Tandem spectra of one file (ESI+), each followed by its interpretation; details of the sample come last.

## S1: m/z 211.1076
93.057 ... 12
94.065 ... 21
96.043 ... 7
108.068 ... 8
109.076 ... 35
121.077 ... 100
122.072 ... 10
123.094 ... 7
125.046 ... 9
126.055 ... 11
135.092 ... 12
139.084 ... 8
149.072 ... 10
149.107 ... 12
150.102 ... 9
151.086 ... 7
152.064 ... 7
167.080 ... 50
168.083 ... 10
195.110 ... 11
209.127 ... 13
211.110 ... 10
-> Likely formula C10H14N2O3 ([M+H]+, ion C10H15N2O3+). Estimated probability 0.83. Retention 93 s.
Fragment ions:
93.057 C6H7N+•
94.065 C6H8N+
109.076 C6H9N2+
122.072 C8H10O+•
126.055 C6H8NO2+
135.092 C8H11N2+
149.072 C8H9N2O+
149.107 C9H13N2+
151.086 C8H11N2O+
167.080 C8H11N2O2+

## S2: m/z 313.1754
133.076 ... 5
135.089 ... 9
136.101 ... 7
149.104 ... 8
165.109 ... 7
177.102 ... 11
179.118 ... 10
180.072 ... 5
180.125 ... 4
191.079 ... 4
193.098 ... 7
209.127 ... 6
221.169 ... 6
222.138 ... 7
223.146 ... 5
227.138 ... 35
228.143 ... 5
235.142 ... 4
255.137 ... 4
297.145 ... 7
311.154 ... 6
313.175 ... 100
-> Candidate ion formulas, none certain: C15H25N2O5+ 0.27. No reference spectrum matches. Retention 100 s.

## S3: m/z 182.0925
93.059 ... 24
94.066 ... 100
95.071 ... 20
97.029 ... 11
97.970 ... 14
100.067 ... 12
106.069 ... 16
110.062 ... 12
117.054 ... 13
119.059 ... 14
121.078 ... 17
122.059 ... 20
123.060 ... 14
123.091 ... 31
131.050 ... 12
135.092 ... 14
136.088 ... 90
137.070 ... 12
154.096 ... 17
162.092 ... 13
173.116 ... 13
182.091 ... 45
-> Likely formula C8H11N3O2 ([M+H]+, ion C8H12N3O2+). Estimated probability 0.85. Retention 114 s.
Ranked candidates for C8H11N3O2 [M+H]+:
0.06 caricotamide, NC(=O)CN1C=CCC(C(N)=O)=C1
0.05 3-amino-5-hydroxy-4,5,6,7-tetrahydroindazole-1-carbaldehyde, Nc1nn(C=O)c2c1CC(O)CC2
0.89 something else
Fragment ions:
94.066 C6H8N+
97.029 C5H5O2+
122.059 C7H8NO+
123.091 C7H11N2+
136.088 C7H10N3+
137.070 C7H9N2O+
154.096 C7H12N3O+
182.091 precursor

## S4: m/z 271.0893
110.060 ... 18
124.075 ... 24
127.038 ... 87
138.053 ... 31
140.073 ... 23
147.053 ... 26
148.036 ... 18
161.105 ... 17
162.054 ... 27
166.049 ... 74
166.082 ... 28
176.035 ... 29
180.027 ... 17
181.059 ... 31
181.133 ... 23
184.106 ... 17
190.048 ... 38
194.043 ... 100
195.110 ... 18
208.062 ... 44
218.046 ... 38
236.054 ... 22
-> Neutral losses: C3H9NO2 to 180.027. No formula scored well. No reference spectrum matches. Retention 105 s.

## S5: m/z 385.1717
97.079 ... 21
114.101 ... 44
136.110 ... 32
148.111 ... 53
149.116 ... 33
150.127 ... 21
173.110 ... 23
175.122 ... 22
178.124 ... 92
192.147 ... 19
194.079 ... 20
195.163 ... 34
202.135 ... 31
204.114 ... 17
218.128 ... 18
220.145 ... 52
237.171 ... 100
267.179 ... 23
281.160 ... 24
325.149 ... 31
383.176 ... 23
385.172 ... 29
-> Neutral losses: C2H4O2 to 325.149. Low-mass fragments fit 150.127 C10H16N+, 114.101 C5H12N3+. No formula scored well. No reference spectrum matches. Retention 118 s.

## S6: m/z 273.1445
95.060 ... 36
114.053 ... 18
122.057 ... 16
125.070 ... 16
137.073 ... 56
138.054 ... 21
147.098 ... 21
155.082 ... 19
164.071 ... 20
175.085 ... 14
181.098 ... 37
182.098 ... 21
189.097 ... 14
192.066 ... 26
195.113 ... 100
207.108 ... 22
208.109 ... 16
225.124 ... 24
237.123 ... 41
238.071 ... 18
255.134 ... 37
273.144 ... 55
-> Tentative composition C12H21N2O5+. A better scan would help confirm this. Estimated probability 0.73. Retention 94 s.
Fragment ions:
95.060 C5H7N2+
125.070 C6H9N2O+
138.054 C7H8NO2+
155.082 C7H11N2O2+
164.071 C9H10NO2+
181.098 C9H13N2O2+
192.066 C10H10NO3+
195.113 C10H15N2O2+
225.124 C11H17N2O3+
237.123 C12H17N2O3+
255.134 C12H19N2O4+
273.144 precursor

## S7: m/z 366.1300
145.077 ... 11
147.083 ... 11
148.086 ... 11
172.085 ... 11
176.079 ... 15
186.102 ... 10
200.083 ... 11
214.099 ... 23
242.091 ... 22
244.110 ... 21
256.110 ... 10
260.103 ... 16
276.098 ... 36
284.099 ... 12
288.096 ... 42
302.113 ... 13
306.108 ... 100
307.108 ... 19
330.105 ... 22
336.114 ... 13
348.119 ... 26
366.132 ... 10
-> Likely formula C16H19N3O7 ([M+H]+, ion C16H20N3O7+). Estimated probability 0.85. Retention 111 s.
Fragment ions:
148.086 C8H10N3+
186.102 C11H12N3+
200.083 C11H10N3O+
214.099 C14H14O2+•
242.091 C13H12N3O2+
244.110 C15H16O3+•
260.103 C13H14N3O3+
276.098 C13H14N3O4+
284.099 C12H16N2O6+•
288.096 C14H14N3O4+
302.113 C15H16N3O4+
306.108 C14H16N3O5+
348.119 C16H18N3O6+
366.132 precursor

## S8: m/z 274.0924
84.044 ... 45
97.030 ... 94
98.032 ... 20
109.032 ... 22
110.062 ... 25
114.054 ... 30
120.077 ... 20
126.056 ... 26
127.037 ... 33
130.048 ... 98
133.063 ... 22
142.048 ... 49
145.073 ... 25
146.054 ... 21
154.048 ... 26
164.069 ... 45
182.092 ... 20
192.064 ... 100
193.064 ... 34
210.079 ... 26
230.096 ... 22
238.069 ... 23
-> Tentative composition C11H16NO7+. A better scan would help confirm this. Retention 108 s.

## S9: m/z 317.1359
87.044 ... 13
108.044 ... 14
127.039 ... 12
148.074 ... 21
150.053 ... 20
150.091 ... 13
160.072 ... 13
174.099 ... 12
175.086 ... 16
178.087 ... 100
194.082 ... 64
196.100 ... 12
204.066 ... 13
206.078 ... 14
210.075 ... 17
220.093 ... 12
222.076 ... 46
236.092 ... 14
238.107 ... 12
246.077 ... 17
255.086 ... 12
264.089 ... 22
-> Tentative composition C13H21N2O7+. Estimated probability 0.61. Retention 122 s.
Fragment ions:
87.044 C4H7O2+
108.044 C6H6NO+
127.039 C6H7O3+
150.091 C9H12NO+
175.086 C10H11N2O+
178.087 C10H12NO2+
194.082 C10H12NO3+
204.066 C11H10NO3+
210.075 C10H12NO4+
222.076 C11H12NO4+
236.092 C12H14NO4+
238.107 C12H16NO4+
246.077 C13H12NO4+
255.086 C12H15O6+

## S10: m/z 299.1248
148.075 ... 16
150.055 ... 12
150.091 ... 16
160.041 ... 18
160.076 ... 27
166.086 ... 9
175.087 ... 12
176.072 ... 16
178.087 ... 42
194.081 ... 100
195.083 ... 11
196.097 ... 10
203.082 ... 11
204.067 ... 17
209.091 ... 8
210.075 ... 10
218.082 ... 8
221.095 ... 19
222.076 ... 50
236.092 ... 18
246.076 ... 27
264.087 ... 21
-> Tentative composition C13H19N2O6+. Estimated probability 0.81. Retention 117 s.
Fragment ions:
148.075 C9H10NO+
150.055 C8H8NO2+
150.091 C9H12NO+
160.076 C10H10NO+
166.086 C9H12NO2+
175.087 C10H11N2O+
178.087 C10H12NO2+
194.081 C10H12NO3+
196.097 C10H14NO3+
203.082 C11H11N2O2+
209.091 C10H13N2O3+
210.075 C10H12NO4+
218.082 C12H12NO3+
222.076 C11H12NO4+
236.092 C12H14NO4+
246.076 C13H12NO4+
264.087 C13H14NO5+

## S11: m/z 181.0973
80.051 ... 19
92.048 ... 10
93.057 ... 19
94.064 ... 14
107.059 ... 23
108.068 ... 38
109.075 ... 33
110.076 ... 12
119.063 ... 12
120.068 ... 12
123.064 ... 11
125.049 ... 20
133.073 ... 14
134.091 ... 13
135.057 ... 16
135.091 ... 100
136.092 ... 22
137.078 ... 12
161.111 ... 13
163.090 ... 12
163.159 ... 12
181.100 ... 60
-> Neutral losses: CH2O2 to 135.091. Low-mass fragments fit 135.091 C8H11N2+. No formula scored well. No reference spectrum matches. Retention 122 s.

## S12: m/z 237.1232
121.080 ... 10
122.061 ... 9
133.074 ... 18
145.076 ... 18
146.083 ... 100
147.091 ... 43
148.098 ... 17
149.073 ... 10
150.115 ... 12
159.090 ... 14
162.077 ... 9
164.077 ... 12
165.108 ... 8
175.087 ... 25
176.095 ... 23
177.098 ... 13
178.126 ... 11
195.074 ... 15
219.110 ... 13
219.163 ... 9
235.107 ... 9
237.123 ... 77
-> Tentative composition C12H17N2O3+. Estimated probability 0.84. Retention 97 s.
Fragment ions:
122.061 C7H8NO+
145.076 C9H9N2+
146.083 C9H10N2+•
147.091 C9H11N2+
150.115 C9H14N2+•
175.087 C10H11N2O+
176.095 C10H12N2O+•
237.123 precursor

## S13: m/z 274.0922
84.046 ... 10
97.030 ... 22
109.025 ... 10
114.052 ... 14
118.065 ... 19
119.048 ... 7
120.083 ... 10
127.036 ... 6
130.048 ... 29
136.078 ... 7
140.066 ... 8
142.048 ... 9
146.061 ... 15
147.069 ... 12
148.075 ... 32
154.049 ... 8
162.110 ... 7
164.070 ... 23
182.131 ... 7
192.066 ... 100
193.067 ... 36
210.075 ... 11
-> The ion is C11H16NO7+. A better scan would help confirm this. Estimated probability 0.97. Retention 111 s.
Ranked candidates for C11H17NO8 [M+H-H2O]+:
0.07 O=C(O)C1CCC(=O)N1CC1(O)OCC(O)C(O)C1O
0.07 N-Fructosyl pyroglutamate, O=C(O)C1CCC(=O)N1CC1(O)OC(CO)C(O)C1O
0.86 something else
Fragment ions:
118.065 C8H8N+
119.048 C8H7O+
146.061 C9H8NO+
147.069 C9H9NO+•
148.075 C9H10NO+
154.049 C7H8NO3+
164.070 C9H10NO2+
192.066 C10H10NO3+
210.075 C10H12NO4+

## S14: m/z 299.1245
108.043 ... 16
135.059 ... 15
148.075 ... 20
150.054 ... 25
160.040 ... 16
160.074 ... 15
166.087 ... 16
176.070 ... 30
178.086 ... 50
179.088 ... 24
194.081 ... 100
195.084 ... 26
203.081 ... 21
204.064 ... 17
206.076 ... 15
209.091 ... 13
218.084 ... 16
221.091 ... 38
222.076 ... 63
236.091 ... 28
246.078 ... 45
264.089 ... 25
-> Tentative composition C13H19N2O6+. Estimated probability 0.81. Retention 116 s.
Fragment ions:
148.075 C9H10NO+
150.054 C8H8NO2+
160.040 C9H6NO2+
166.087 C9H12NO2+
176.070 C10H10NO2+
178.086 C10H12NO2+
194.081 C10H12NO3+
203.081 C11H11N2O2+
204.064 C11H10NO3+
209.091 C10H13N2O3+
221.091 C11H13N2O3+
222.076 C11H12NO4+
236.091 C12H14NO4+
246.078 C13H12NO4+

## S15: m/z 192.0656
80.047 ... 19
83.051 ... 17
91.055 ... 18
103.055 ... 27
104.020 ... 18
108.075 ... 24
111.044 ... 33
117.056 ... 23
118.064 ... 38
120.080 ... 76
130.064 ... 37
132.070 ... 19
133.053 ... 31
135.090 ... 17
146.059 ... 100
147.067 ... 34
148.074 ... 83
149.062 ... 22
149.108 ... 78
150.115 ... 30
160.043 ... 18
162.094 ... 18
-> Likely formula C10H9NO3 ([M+H]+, ion C10H10NO3+). Retention 111 s.

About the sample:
Organism: Solanum tuberosum
Acquired on: maXis Impact
Treatment: Chips
Material: potato tuber
Method: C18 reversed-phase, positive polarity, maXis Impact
Flesh color: Purple
Strain: All Blue
Data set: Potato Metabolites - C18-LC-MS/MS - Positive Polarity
